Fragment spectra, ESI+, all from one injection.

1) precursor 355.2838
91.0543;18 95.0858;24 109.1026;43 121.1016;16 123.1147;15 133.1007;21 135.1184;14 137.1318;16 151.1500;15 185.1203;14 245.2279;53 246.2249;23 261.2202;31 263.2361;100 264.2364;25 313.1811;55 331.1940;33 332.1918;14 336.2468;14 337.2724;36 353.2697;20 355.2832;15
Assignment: Probably MG 18:2, C21H38O4, as [M+H]+. tR 5.9 min.

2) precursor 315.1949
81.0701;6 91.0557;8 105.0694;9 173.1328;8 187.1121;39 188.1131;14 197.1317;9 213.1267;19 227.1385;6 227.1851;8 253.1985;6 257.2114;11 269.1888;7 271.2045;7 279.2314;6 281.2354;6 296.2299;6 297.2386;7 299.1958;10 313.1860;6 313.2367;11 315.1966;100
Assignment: Mass differences fit CO2 to 271.2045, CH2O2 to 269.1888. Small ions: 173.1328 C13H17+, 105.0694 C8H9+, 81.0701 C6H9+. No formula scored well. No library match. tR 6.0 min.

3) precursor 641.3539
101.0630;41 125.0958;27 [C8H13O+] 133.1024;26 137.0957;30 [C9H13O+] 161.0987;24 171.1019;45 [C9H15O3+] 227.1279;100 [C12H19O4+] 283.1492;24 [C22H19+] 299.1450;25 [C22H19O+] 333.2113;29 381.2302;28 399.2355;53 [C21H35O7+] 451.2423;44 453.2493;44 [C24H37O8+] 456.2711;22 [C24H40O8+•] 469.2411;52 [C24H37O9+] 597.3630;24 [C32H53O10+ loss of CO2] 621.3381;27 623.3422;42 [C33H51O11+ loss of H2O] 625.3500;28 639.3553;33 639.4118;43
Assignment: Best ion formula, uncertain: C33H53O12+. (p = 0.56). tR 6.0 min.

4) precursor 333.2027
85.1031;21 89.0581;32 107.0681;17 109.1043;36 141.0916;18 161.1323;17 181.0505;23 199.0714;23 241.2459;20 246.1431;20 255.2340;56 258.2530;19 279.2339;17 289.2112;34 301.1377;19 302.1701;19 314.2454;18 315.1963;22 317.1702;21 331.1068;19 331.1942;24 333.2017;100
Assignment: Best ion formula, uncertain: C18H30NaO4+. This ion alone may not settle the call. Much of the strong signal is not assigned to this ion. tR 6.0 min.

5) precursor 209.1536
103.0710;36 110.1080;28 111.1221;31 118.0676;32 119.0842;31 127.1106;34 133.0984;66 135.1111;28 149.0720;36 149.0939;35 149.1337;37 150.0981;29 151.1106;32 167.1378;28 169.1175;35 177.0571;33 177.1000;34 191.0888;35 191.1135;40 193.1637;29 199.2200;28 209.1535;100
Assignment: C13H21O2+; most likely C13H20O2 as [M+H]+. No structure assigned. Much of the strong signal is not assigned to this ion. tR 6.0 min.

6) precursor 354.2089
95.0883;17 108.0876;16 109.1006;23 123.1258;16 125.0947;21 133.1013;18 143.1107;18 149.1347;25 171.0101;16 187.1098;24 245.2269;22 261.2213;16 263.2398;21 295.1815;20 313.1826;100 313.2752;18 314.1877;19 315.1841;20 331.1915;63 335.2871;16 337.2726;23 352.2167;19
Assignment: Best ion formula, uncertain: C22H28NO3+. This scan alone may not settle the call. Much of the strong signal is not assigned to this ion. tR 6.0 min.

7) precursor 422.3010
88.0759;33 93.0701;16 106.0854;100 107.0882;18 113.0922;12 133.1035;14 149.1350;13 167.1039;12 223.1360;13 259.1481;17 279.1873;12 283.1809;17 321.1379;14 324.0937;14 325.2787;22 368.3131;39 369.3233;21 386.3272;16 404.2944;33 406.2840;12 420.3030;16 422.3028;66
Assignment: Small ions: 106.0854 C4H12NO2+, 93.0701 C7H9+, 88.0759 C4H10NO+. No formula scored well. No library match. tR 6.1 min.

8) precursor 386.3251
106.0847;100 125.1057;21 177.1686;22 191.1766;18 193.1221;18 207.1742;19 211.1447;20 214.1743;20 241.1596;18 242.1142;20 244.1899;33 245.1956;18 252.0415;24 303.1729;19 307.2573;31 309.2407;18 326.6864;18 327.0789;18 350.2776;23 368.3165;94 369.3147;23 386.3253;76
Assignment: Best ion formula, uncertain: C22H44NO4+. Much of the strong signal is not assigned to this ion. tR 6.1 min.

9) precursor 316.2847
88.0759;14 [C4H10NO+] 106.0862;98 [C4H12NO2+] 107.0877;7 108.0916;3 109.0996;3 116.0689;3 137.1405;2 157.0997;3 203.0995;2 213.1726;2 253.1976;2 255.2336;20 [C16H31O2+ loss of C2H7NO] 256.2357;3 257.1484;2 298.2702;3 299.1958;3 314.2399;3 314.3436;5 316.2836;100 [C18H38NO3+ precursor]
Assignment: [M+H]+ of C18H37NO3; a weak lead is N,N-bis(2-hydroxyethyl)tetradecanamide, CCCCCCCCCCCCCC(=O)N(CCO)CCO or something close to it. This scan alone may not settle the call. (p = 0.59). tR 6.2 min.
Chance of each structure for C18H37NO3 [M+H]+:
- N,N-bis(2-hydroxyethyl)tetradecanamide, CCCCCCCCCCCCCC(=O)N(CCO)CCO (0.59)
- none of these (0.41)

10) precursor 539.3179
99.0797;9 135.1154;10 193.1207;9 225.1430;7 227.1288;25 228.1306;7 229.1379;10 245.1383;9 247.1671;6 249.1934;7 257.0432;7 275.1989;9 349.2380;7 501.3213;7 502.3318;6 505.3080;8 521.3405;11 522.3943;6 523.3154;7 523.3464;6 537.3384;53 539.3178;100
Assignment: No formula scored well. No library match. tR 6.3 min.

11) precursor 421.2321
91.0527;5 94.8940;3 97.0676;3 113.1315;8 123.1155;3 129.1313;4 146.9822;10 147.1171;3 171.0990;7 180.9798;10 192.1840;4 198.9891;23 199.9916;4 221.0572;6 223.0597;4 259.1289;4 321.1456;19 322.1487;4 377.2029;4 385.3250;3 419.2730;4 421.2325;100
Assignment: Best ion formula, uncertain: C18H39NaO7P+. tR 6.4 min.

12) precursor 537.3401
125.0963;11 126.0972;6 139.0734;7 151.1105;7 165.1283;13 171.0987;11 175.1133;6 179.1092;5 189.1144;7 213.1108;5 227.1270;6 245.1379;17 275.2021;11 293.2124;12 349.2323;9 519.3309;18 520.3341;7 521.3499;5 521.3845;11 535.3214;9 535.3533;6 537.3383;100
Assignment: Mass differences fit H2O to 519.3309. Small ions: 165.1283 C11H17O+. No formula scored well. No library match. tR 6.4 min.

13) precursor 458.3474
89.0579;17 109.1002;12 [C8H13+] 121.0643;18 [C8H9O+] 133.0852;21 147.0786;9 165.0907;10 [C10H13O2+] 177.1090;13 188.1057;11 209.1148;13 210.1161;8 227.1273;8 [C12H19O4+] 232.1280;12 247.2035;19 291.2329;16 315.1813;55 [C16H27O6+] 316.1885;9 333.1855;13 373.2071;15 397.2916;9 441.3205;100 [C25H45O6+ loss of NH3] 442.3254;31 458.3452;35 [C25H48NO6+ precursor]
Assignment: C25H48NO6+; most likely C25H44O6 as [M+NH4]+. No structure assigned. This scan alone may not settle the call. (p = 0.85). tR 6.8 min.
Chance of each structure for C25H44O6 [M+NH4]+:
- CCCCCCC(C)(C)c1ccc(OCCOCCOCCOCCOCCO)cc1 (0.34)
- CCCCCCCCCc1ccc(OCCOCCOCCOCCOCCO)cc1 (0.04)
- CCCCCC(C)(CC)c1ccc(OCCOCCOCCOCCOCCO)cc1 (0.03)
- none of these (0.59)

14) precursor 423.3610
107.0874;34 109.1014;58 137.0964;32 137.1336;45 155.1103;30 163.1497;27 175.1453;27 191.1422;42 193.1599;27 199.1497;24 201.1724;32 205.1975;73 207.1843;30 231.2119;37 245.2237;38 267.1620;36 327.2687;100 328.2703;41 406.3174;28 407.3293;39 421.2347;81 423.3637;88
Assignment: Best ion formula, uncertain: C30H47O+. This scan alone may not settle the call. tR 8.8 min.

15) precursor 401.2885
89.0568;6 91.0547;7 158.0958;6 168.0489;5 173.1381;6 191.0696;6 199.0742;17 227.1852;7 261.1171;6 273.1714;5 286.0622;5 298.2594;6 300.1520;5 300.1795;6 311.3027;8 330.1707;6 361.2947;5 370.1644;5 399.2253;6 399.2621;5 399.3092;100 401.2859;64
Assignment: Small ions: 158.0958 C11H12N+, 91.0547 C7H7+. No formula scored well. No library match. tR 9.4 min.

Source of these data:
Listed for the study as a whole: Homo sapiens, environmental samples
Mass spectrometer: maXis
Preparation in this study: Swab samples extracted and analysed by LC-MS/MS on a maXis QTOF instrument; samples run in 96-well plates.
This injection: material: house floor surface
Data set: Amazon skin and environmental samples
